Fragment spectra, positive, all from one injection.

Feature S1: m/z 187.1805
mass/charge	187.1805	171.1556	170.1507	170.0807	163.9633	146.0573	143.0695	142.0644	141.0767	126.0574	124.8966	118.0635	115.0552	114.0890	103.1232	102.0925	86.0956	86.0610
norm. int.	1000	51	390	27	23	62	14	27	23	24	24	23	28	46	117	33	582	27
assignment	precursor	-	-	-	-	-	-	-	-	-	-	-	-	-	C5H15N2+ (C5H8O lost)	-	C5H12N+	-
ID: Likely formula C10H22N2O ([M+H]+, ion C10H23N2O+). Likely class: Carboximidic acids and derivatives. This scan alone may not settle the call. Elutes at 53 s.
Ranked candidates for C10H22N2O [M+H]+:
7% C5:0 Cadaverine, CCCCC(=O)NCCCCCN (in silico)
3% N-(5-aminopentyl)-3-methylbutanamide, CC(C)CC(=O)NCCCCCN (in silico)
90% other

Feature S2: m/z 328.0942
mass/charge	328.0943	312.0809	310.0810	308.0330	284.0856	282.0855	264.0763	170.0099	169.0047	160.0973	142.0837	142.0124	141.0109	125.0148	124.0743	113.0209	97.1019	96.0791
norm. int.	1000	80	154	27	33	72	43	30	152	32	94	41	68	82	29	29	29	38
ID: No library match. Formula: undetermined. Precursor loses H2O to 310.0810, CH2O2 + H2O to 264.0763, C8H13NO5 to 125.0148. Small ions: 142.0124 C5H4NO4+. Elutes at 54 s.

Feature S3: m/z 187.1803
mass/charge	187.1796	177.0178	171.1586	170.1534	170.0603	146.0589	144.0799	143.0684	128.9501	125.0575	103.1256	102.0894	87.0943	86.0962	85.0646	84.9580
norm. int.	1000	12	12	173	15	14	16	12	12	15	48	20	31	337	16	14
assignment	precursor	-	-	C10H20NO+ (NH3 lost)	-	-	-	-	-	-	-	-	-	C5H12N+	C5H9O+	-
ID: Likely formula C10H22N2O ([M+H]+, ion C10H23N2O+). Likely class: Carboximidic acids and derivatives. This scan alone may not settle the call. Elutes at 54 s.
Ranked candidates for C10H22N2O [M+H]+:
7% C5:0 Cadaverine, CCCCC(=O)NCCCCCN (in silico)
3% N-(5-aminopentyl)-3-methylbutanamide, CC(C)CC(=O)NCCCCCN (in silico)
90% other

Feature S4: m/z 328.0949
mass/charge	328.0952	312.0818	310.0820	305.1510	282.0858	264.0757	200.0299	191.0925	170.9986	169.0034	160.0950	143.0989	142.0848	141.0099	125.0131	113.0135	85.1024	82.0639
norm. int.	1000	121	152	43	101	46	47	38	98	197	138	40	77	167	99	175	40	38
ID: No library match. Formula: undetermined. Precursor loses H2O to 310.0820. Small ions: 82.0639 C5H8N+. Elutes at 55 s.

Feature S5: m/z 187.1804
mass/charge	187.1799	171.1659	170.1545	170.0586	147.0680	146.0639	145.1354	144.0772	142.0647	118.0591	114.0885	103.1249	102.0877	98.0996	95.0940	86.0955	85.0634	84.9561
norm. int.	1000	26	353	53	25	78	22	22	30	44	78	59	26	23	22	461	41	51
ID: The ion is C10H23N2O+. This scan alone may not settle the call. Elutes at 55 s.

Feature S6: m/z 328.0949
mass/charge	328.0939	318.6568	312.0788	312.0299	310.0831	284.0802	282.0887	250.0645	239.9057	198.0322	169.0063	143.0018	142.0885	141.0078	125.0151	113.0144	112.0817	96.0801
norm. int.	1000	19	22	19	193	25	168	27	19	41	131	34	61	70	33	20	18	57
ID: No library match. Formula candidates: C13H18N3O5S+ 0.13. Precursor loses H2O to 310.0831, CH2O2 to 282.0887, C8H13NO5 to 125.0151. Small ions: 96.0801 C6H10N+. Elutes at 55 s.

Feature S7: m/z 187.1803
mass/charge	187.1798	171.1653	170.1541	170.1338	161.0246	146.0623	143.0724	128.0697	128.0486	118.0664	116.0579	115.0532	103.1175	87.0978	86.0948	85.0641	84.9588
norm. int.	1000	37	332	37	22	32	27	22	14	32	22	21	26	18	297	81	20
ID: The ion is C10H23N2O+. This scan alone may not settle the call. Elutes at 55 s.

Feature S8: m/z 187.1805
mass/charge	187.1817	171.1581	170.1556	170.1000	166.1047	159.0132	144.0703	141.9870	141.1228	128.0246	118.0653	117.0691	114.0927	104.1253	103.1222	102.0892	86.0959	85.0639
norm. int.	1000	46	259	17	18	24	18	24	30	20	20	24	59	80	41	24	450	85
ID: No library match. Formula: undetermined. Small ions: 103.1222 C5H15N2+, 86.0959 C5H12N+. Commonly read as 86.0959 (leucine or isoleucine immonium), though other structures fit. Elutes at 56 s.

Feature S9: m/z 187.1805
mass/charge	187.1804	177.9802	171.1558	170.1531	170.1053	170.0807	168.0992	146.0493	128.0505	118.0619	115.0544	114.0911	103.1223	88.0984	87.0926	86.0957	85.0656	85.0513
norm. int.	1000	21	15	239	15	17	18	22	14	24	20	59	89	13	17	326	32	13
assignment	precursor	-	-	C10H20NO+ (NH3 lost)	-	-	-	-	-	-	-	C6H12NO+ (C4H11N lost)	C5H15N2+ (C5H8O lost)	-	-	C5H12N+	-	-
ID: Likely formula C10H22N2O ([M+H]+, ion C10H23N2O+). Likely class: Carboximidic acids and derivatives. This scan alone may not settle the call. Elutes at 57 s.
Ranked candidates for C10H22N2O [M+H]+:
7% C5:0 Cadaverine, CCCCC(=O)NCCCCCN (in silico)
3% N-(5-aminopentyl)-3-methylbutanamide, CC(C)CC(=O)NCCCCCN (in silico)
90% other

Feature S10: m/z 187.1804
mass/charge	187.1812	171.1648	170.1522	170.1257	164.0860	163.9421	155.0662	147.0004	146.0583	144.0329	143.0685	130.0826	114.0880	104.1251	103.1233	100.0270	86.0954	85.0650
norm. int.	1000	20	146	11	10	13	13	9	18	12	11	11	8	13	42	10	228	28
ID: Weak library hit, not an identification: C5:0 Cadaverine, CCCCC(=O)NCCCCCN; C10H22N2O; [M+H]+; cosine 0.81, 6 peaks. Formula candidates: C10H23N2O+ 0.92. The first would be C10H22N2O as [M+H]+. Under C10H23N2O+: fragment formulas: 170.1522 C10H20NO+, 103.1233 C5H15N2+, 86.0954 C5H12N+, 85.0650 C5H9O+. Precursor loses NH3 to 170.1522. Elutes at 57 s.

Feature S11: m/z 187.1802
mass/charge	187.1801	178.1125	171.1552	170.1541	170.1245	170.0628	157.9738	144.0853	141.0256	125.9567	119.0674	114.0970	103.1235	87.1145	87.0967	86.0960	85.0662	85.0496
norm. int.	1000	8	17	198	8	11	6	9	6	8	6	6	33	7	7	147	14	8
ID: The ion is C10H23N2O+. This scan alone may not settle the call. Elutes at 58 s.

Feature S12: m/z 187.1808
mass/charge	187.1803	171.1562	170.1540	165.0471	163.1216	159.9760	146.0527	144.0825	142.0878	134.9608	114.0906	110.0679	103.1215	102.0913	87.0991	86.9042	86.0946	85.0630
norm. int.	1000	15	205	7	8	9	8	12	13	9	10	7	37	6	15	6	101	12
assignment	precursor	-	C10H20NO+ (NH3 lost)	-	-	-	-	-	-	-	C6H12NO+ (C4H11N lost)	-	C5H15N2+ (C5H8O lost)	-	-	-	-	-
ID: Likely formula C10H22N2O ([M+H]+, ion C10H23N2O+). Likely class: Carboximidic acids and derivatives. This scan alone may not settle the call. Elutes at 59 s.
Ranked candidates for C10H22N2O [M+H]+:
7% C5:0 Cadaverine, CCCCC(=O)NCCCCCN (in silico)
3% N-(5-aminopentyl)-3-methylbutanamide, CC(C)CC(=O)NCCCCCN (in silico)
90% other

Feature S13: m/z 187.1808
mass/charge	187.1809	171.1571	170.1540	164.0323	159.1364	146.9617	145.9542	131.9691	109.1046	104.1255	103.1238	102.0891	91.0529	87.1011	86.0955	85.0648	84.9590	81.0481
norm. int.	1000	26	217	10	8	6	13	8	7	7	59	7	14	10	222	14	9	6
assignment	precursor	-	C10H20NO+ (NH3 lost)	-	-	-	-	-	-	-	-	-	C7H7+ (C3H16N2O lost)	-	C5H12N+	C5H9O+	-	-
ID: Likely formula C10H22N2O ([M+H]+, ion C10H23N2O+). This scan alone may not settle the call. Elutes at 59 s.

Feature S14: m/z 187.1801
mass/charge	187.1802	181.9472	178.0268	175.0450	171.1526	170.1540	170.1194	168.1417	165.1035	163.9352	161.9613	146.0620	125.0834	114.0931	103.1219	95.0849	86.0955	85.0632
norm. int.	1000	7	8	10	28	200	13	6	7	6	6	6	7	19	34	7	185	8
assignment	precursor	-	-	-	-	C10H20NO+ (NH3 lost)	-	-	-	-	-	-	-	-	C5H15N2+ (C5H8O lost)	-	C5H12N+	-
ID: Likely formula C10H22N2O ([M+H]+, ion C10H23N2O+). This scan alone may not settle the call. Elutes at 60 s.

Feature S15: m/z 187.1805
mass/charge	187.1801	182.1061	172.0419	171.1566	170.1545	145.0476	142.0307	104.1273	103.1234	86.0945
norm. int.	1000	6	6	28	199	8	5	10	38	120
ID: The ion is C10H23N2O+. This scan alone may not settle the call. Elutes at 60 s.

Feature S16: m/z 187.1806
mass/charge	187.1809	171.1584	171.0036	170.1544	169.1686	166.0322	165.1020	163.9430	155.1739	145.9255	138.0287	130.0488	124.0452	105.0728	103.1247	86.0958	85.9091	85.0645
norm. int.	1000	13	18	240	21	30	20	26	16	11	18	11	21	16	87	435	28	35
assignment	precursor	-	-	-	C10H21N2+ (H2O lost)	-	-	-	-	-	-	-	-	-	-	C5H12N+	-	C5H9O+
ID: Likely formula C10H22N2O ([M+H]+, ion C10H23N2O+). This scan alone may not settle the call. Elutes at 61 s.
Ranked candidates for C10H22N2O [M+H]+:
6% C5:0 Cadaverine, CCCCC(=O)NCCCCCN (in silico)
4% N-(5-aminopentyl)-3-methylbutanamide, CC(C)CC(=O)NCCCCCN (in silico)
90% other

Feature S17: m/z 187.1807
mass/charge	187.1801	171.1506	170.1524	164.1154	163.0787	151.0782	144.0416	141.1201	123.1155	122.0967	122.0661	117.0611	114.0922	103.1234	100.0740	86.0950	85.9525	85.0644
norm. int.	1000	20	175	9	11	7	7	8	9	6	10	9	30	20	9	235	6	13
assignment	precursor	-	C10H20NO+ (NH3 lost)	-	-	-	-	-	-	-	-	-	-	C5H15N2+ (C5H8O lost)	-	C5H12N+	-	C5H9O+
ID: Likely formula C10H22N2O ([M+H]+, ion C10H23N2O+). This scan alone may not settle the call. Elutes at 61 s.

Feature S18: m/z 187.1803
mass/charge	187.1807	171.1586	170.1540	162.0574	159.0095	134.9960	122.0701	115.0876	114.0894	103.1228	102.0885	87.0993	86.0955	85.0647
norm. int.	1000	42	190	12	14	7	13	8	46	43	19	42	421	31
assignment	precursor	-	C10H20NO+ (NH3 lost)	-	-	-	-	-	-	C5H15N2+ (C5H8O lost)	-	-	C5H12N+	C5H9O+
ID: Likely formula C10H22N2O ([M+H]+, ion C10H23N2O+). This scan alone may not settle the call. Elutes at 62 s.

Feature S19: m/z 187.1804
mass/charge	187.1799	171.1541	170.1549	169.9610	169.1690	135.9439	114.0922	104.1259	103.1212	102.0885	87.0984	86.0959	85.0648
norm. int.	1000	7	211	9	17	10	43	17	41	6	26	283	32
assignment	precursor	-	-	-	C10H21N2+ (H2O lost)	-	-	-	-	-	-	C5H12N+	C5H9O+
ID: Likely formula C10H22N2O ([M+H]+, ion C10H23N2O+). This scan alone may not settle the call. Elutes at 63 s.

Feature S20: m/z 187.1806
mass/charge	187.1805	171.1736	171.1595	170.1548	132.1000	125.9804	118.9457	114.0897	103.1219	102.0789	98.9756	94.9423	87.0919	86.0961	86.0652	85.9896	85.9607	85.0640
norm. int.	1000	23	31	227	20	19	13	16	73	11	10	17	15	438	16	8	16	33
assignment	precursor	-	-	-	-	-	-	-	C5H15N2+ (C5H8O lost)	-	-	-	-	C5H12N+	-	-	-	C5H9O+
ID: Likely formula C10H22N2O ([M+H]+, ion C10H23N2O+). This scan alone may not settle the call. Elutes at 64 s.

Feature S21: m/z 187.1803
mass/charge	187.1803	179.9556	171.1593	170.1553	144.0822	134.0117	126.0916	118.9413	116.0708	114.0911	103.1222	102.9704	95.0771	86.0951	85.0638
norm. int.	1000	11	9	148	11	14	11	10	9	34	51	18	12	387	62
assignment	precursor	-	-	-	-	-	-	-	-	C6H12NO+ (C4H11N lost)	C5H15N2+ (C5H8O lost)	-	-	C5H12N+	C5H9O+
ID: Likely formula C10H22N2O ([M+H]+, ion C10H23N2O+). This scan alone may not settle the call. Elutes at 65 s.

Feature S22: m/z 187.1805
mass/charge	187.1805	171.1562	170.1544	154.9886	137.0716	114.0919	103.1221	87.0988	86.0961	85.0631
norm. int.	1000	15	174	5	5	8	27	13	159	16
assignment	precursor	-	-	-	-	-	C5H15N2+ (C5H8O lost)	-	C5H12N+	-
ID: Likely formula C10H22N2O ([M+H]+, ion C10H23N2O+). This scan alone may not settle the call. Elutes at 66 s.

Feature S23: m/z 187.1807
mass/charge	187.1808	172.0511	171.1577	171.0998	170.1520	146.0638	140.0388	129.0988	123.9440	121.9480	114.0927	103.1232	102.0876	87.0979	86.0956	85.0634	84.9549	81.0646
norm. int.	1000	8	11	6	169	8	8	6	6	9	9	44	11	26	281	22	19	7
assignment	precursor	-	-	-	-	-	-	-	-	-	-	C5H15N2+ (C5H8O lost)	-	-	C5H12N+	C5H9O+	-	-
ID: Likely formula C10H22N2O ([M+H]+, ion C10H23N2O+). This scan alone may not settle the call. Elutes at 67 s.

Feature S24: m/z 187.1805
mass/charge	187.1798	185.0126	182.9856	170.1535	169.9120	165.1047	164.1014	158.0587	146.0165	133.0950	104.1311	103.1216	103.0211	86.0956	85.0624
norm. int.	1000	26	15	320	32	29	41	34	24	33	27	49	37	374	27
assignment	precursor	-	-	C10H20NO+ (NH3 lost)	-	-	-	-	-	-	-	C5H15N2+ (C5H8O lost)	-	C5H12N+	-
ID: Likely formula C10H22N2O ([M+H]+, ion C10H23N2O+). This scan alone may not settle the call. Elutes at 68 s.
Ranked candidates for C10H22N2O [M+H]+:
6% C5:0 Cadaverine, CCCCC(=O)NCCCCCN (in silico)
4% N-(5-aminopentyl)-3-methylbutanamide, CC(C)CC(=O)NCCCCCN (in silico)
90% other

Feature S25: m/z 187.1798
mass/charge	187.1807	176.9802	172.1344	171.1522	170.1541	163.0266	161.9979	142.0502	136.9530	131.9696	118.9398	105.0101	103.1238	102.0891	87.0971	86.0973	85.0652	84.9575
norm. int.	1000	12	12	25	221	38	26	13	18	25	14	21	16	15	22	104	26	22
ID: Likely formula C10H22N2O ([M+H]+, ion C10H23N2O+). Elutes at 69 s.

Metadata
Organism or sample type: Homo sapiens
MS platform: maXis
Sample: clinical group: liver cirrhosis; material: feces; method: reverse phase C18, ESI positive, maXis II; extract: methanol-water (1:1)
Study: twin study
